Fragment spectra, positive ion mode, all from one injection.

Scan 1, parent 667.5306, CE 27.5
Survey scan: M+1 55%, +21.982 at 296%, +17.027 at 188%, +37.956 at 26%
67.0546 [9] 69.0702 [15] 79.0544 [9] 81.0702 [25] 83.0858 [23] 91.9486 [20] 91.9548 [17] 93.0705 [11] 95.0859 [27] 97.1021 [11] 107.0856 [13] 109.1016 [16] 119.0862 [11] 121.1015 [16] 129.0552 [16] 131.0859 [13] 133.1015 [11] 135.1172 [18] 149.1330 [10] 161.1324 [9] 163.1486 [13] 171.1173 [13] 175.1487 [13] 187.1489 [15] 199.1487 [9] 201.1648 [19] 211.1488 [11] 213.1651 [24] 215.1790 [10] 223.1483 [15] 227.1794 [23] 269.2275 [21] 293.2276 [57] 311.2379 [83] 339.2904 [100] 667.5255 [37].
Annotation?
Likely formula C43H70O5 ([M+H]+, ion C43H71O5+). Estimated probability 0.78. tR 11.7 min.
Peaks:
667.5255: precursor
339.2904: C21H39O3+
311.2379: C22H31O+
293.2276: C22H29+
269.2275: C20H29+
227.1794: C17H23+
223.1483: C17H19+
215.1790: C16H23+
213.1651: C16H21+
211.1488: C16H19+
201.1648: C15H21+
199.1487: C15H19+
187.1489: C14H19+
175.1487: C13H19+
171.1173: C13H15+
163.1486: C12H19+
161.1324: C12H17+
149.1330: C11H17+
135.1172: C10H15+
133.1015: C10H13+
131.0859: C10H11+
129.0552: C6H9O3+
121.1015: C9H13+
119.0862: C9H11+
109.1016: C8H13+
107.0856: C8H11+
97.1021: C7H13+
95.0859: C7H11+
93.0705: C7H9+
83.0858: C6H11+
81.0702: C6H9+
79.0544: C6H7+
69.0702: C5H9+
67.0546: C5H7+

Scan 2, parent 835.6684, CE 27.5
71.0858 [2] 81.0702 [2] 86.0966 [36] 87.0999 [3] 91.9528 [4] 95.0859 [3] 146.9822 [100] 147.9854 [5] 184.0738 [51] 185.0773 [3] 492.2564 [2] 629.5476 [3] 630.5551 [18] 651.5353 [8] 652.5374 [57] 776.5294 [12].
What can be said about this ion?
Best ion formula, uncertain: C49H92N2O6P+. The spectrum may be mixed. tR 11.7 min.

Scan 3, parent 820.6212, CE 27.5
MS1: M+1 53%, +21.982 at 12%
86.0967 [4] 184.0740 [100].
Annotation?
Likely formula C48H86NO7P ([M+H]+, ion C48H87NO7P+). Estimated probability 0.85. tR 11.7 min.
Peaks:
184.0740: C5H15NO4P+

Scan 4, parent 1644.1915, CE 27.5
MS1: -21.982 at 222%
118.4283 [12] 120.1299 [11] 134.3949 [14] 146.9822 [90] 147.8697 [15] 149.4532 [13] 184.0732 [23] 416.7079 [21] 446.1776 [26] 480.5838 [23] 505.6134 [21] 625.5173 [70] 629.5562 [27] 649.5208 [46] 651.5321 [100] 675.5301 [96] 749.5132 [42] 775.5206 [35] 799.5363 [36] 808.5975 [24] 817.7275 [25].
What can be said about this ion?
Best ion formula, uncertain: C94H169N2O16P2+. Another ion of the same compound would help confirm this. Much of the strong signal is not assigned to this ion. tR 11.7 min.

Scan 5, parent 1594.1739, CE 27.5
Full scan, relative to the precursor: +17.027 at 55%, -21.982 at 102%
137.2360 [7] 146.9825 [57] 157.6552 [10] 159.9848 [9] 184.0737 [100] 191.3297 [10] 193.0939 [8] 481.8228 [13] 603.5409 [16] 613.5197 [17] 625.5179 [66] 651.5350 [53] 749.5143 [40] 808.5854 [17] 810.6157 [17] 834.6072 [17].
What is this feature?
Best ion formula, uncertain: C88H168N2NaO16P2+. Another ion of the same compound would help confirm this. Much of the strong signal is not assigned to this ion. tR 11.7 min.

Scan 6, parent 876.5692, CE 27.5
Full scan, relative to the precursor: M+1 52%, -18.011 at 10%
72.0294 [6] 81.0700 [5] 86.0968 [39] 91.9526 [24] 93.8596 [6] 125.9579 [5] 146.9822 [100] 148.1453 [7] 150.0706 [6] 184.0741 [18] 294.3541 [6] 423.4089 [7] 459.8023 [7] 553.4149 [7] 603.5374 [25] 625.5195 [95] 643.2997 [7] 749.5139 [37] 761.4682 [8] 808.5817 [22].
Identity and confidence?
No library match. No formula scored well. Low-mass fragments fit 148.1453 C6H18N3O+, 86.0968 C5H12N+, 81.0700 C6H9+. tR 11.8 min.

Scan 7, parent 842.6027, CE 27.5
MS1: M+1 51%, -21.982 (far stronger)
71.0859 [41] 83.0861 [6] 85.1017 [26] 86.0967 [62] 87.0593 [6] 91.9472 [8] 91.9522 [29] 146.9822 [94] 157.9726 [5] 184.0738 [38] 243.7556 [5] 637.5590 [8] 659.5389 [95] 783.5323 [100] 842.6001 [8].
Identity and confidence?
Likely formula C48H86NO7P ([M+Na]+, ion C48H86NNaO7P+). Class: Glycerophospholipids. Estimated probability 0.89. tR 11.8 min.
Peaks:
842.6001: precursor
783.5323: C45H77NaO7P+ (C3H9N lost)
146.9822: C2H5NaO4P+
86.0967: C5H12N+
85.1017: C6H13+
83.0861: C6H11+
71.0859: C5H11+

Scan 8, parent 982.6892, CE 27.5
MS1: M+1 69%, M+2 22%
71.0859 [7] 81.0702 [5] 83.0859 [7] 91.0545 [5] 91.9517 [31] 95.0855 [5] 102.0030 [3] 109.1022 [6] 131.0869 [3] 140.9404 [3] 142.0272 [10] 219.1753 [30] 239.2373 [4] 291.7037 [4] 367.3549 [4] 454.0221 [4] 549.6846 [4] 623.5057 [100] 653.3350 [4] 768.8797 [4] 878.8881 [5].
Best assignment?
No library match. No formula scored well. Low-mass fragments fit 109.1022 C8H13+, 83.0859 C6H11+, 71.0859 C5H11+. tR 11.8 min.

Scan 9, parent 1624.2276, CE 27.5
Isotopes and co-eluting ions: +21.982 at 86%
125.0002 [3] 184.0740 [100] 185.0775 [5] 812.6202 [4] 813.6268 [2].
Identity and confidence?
Lipid PC 38:3 (C46H86NO8P, [2M+H]+); chains and positions are not fixed. Another ion of the same compound would help confirm this. Estimated probability 0.91. tR 11.8 min.
Peaks:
184.0740: C5H15NO4P+

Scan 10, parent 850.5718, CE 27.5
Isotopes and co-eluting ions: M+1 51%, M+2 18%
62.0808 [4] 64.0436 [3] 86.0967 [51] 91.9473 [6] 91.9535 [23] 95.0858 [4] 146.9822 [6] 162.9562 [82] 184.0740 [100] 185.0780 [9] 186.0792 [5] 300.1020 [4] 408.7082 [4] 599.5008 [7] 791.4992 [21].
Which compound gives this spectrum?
Probably PC 38:3, C46H86NO8P, as [M+K]+. Another ion of the same compound would help confirm this. Estimated probability 0.84. tR 11.8 min.
Peaks:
791.4992: C43H77KO8P+ (C3H9N lost)
162.9562: C2H5KO4P+
86.0967: C5H12N+

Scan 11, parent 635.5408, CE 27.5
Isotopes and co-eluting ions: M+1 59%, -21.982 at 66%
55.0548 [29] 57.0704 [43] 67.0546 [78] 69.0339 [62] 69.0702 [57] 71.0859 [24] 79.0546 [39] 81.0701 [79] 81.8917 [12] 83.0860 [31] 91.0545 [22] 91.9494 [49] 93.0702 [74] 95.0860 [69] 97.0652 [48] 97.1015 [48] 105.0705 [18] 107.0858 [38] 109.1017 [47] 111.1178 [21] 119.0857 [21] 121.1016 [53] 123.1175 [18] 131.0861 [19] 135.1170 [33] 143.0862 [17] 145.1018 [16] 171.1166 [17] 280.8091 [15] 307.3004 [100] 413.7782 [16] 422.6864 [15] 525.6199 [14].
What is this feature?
Best ion formula, uncertain: C43H71O3+. tR 11.8 min.
Peaks:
307.3004: C21H39O+
171.1166: C13H15+
145.1018: C11H13+
143.0862: C11H11+
135.1170: C10H15+
131.0861: C10H11+
123.1175: C9H15+
121.1016: C9H13+
119.0857: C9H11+
111.1178: C8H15+
109.1017: C8H13+
107.0858: C8H11+
105.0705: C8H9+
97.1015: C7H13+
97.0652: C6H9O+
95.0860: C7H11+
93.0702: C7H9+
91.0545: C7H7+
83.0860: C6H11+
81.0701: C6H9+
79.0546: C6H7+
71.0859: C5H11+
69.0702: C5H9+
69.0339: C4H5O+
67.0546: C5H7+
57.0704: C4H9+
55.0548: C4H7+

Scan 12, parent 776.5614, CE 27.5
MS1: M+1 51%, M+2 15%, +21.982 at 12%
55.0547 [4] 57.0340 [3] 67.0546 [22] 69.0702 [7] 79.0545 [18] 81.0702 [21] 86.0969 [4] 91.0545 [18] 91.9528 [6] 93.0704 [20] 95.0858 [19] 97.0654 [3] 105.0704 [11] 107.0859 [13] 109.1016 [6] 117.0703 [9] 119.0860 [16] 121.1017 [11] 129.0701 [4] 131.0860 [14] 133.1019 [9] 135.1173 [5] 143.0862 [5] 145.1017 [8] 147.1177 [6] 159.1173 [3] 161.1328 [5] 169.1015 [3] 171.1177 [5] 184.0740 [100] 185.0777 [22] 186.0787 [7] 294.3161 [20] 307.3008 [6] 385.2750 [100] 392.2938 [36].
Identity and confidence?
Best ion formula, uncertain: C45H79NO7P+. Class: Glycerophospholipids. Estimated probability 0.85. tR 11.9 min.
Peaks:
307.3008: C21H39O+
294.3161: C20H40N+
184.0740: C5H15NO4P+
171.1177: C13H15+
161.1328: C12H17+
147.1177: C11H15+
145.1017: C11H13+
143.0862: C11H11+
135.1173: C10H15+
133.1019: C10H13+
131.0860: C10H11+
121.1017: C9H13+
119.0860: C9H11+
117.0703: C9H9+
109.1016: C8H13+
107.0859: C8H11+
105.0704: C8H9+
95.0858: C7H11+
93.0704: C7H9+
91.0545: C7H7+
86.0969: C5H12N+
81.0702: C6H9+
79.0545: C6H7+
69.0702: C5H9+
67.0546: C5H7+
55.0547: C4H7+

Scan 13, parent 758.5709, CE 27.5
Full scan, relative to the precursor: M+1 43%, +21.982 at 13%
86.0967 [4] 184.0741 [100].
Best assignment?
Likely formula C42H80NO8P ([M+H]+, ion C42H81NO8P+). Class: Glycerophospholipids. Estimated probability 0.87. tR 11.9 min.
Peaks:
184.0741: C5H15NO4P+
86.0967: C5H12N+

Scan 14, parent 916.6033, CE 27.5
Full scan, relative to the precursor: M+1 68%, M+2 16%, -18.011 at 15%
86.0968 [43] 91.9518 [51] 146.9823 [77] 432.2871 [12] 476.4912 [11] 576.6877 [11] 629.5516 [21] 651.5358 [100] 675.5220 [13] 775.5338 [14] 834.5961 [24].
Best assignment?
Best ion formula, uncertain: C50H88NNaO10P+. Another ion of the same compound would help confirm this. Estimated probability 0.57. tR 11.9 min.
Peaks:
834.5961: C46H86NNaO8P+ (C4H2O2 lost)
146.9823: C2H5NaO4P+
86.0968: C5H12N+

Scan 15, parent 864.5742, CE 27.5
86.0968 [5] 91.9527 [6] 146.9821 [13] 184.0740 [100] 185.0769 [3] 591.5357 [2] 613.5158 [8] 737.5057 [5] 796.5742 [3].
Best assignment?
Best ion formula, uncertain: C46H84NNaO10P+. Another ion of the same compound would help confirm this. Estimated probability 0.78. The spectrum may be mixed. tR 11.9 min.
Peaks:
146.9821: C2H5NaO4P+
86.0968: C5H12N+

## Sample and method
Organism: Mus musculus
Acquired on: Thermo Q Exactive Orbitrap
Material: blood plasma
Treatment: dimethyl fumarate
Medium: control diet
Run details: sample source: Plasma; diet: ctrl
Project: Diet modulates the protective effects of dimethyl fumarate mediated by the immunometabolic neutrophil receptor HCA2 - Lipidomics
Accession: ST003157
